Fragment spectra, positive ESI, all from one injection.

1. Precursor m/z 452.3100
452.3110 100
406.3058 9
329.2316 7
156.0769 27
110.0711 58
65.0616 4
Likely formula C24H41N3O5 ([M+H]+, ion C24H42N3O5+). RT 4.1 min.
Assigned peaks: 110.0711 C5H8N3+; 156.0769 C6H10N3O2+; 329.2316 C18H33O5+; 406.3058 C23H40N3O3+ loss of CH2O2; 452.3110 C24H42N3O5+ precursor

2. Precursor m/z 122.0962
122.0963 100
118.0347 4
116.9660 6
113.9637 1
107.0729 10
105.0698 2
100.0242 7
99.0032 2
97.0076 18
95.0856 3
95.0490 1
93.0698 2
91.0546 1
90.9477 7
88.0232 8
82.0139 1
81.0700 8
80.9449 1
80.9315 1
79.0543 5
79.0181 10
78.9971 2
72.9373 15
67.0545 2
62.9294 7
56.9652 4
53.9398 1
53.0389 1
Composition C8H12N+; not identified further. This scan alone may not settle the call. RT 4.1 min.

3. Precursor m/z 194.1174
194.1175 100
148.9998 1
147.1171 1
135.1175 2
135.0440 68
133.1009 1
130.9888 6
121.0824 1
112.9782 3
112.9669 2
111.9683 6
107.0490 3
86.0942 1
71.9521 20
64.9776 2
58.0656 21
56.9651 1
Likely formula C11H16NO2 ([M]+, ion C11H16NO2+). RT 4.2 min.
Chance of each structure for C11H16NO2 [M]+: (4-carboxyphenyl)methyl-trimethylazanium, C[N+](C)(C)Cc1ccc(C(=O)O)cc1 (0.48); (3-carboxyphenyl)methyl-trimethylazanium, C[N+](C)(C)Cc1cccc(C(=O)O)c1 (0.03); something else (0.49)
Assigned peaks: 58.0656 C3H8N+; 107.0490 C7H7O+ loss of C4H9NO; 135.0440 C8H7O2+ loss of C3H9N; 194.1175 C11H16NO2+ precursor

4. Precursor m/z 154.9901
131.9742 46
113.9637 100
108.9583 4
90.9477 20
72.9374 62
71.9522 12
Likely inorganic or metal-containing ion. RT 4.4 min.

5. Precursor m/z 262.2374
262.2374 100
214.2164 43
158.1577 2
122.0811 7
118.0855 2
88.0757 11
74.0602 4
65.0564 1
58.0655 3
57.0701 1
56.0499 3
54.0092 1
Tentatively N,N-bis(2-hydroxyethyl)decan-1-amine oxide, CCCCCCCCCC[N+]([O-])(CCO)CCO or a related isomer (C14H31NO3, [M+H]+). RT 4.4 min.
Chance of each structure for C14H31NO3 [M+H]+: N,N-bis(2-hydroxyethyl)decan-1-amine oxide, CCCCCCCCCC[N+]([O-])(CCO)CCO (0.65); something else (0.35)
Assigned peaks: 56.0499 C3H6N+; 58.0655 C3H8N+; 74.0602 C3H8NO+; 88.0757 C4H10NO+; 118.0855 C5H12NO2+; 122.0811 C4H12NO3+; 214.2164 C13H28NO+ loss of CH4O2; 262.2374 C14H32NO3+ precursor

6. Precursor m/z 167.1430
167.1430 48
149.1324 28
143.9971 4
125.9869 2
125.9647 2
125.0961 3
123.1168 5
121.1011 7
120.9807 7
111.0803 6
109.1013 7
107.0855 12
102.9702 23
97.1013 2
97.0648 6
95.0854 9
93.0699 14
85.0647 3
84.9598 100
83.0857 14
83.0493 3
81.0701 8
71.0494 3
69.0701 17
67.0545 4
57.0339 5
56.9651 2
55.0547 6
Composition C11H19O+; not identified further. RT 4.4 min.

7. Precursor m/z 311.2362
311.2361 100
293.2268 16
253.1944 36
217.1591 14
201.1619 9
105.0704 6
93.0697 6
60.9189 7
Composition C22H31O+; not identified further. This scan alone may not settle the call. RT 4.5 min.
Assigned peaks: 93.0697 C7H9+; 105.0704 C8H9+; 217.1591 C15H21O+ loss of C7H10; 253.1944 C19H25+ loss of C3H6O; 293.2268 C22H29+ loss of H2O; 311.2361 C22H31O+ precursor

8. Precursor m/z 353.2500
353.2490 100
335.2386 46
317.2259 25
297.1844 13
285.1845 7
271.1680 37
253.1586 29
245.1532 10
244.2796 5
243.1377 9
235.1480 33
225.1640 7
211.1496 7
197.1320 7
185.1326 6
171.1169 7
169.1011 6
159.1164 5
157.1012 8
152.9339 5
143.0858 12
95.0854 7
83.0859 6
Ion formula probably C24H33O2+. RT 4.6 min.
Assigned peaks: 83.0859 C6H11+; 95.0854 C7H11+; 143.0858 C11H11+; 157.1012 C12H13+; 159.1164 C12H15+; 169.1011 C13H13+; 171.1169 C13H15+; 185.1326 C14H17+; 197.1320 C15H17+; 225.1640 C17H21+; 235.1480 C18H19+; 243.1377 C16H19O2+; 245.1532 C16H21O2+; 253.1586 C18H21O+; 285.1845 C19H25O2+ loss of C5H8; 297.1844 C20H25O2+ loss of C4H8; 317.2259 C24H29+ loss of 2 H2O; 353.2490 C24H33O2+ precursor

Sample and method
Sample origin: Rattus
Acquired on: Q Exactive
Preparation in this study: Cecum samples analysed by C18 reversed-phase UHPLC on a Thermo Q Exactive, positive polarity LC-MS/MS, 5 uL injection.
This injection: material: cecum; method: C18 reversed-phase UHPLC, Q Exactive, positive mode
Title: SEED - Rat Cecum
Repository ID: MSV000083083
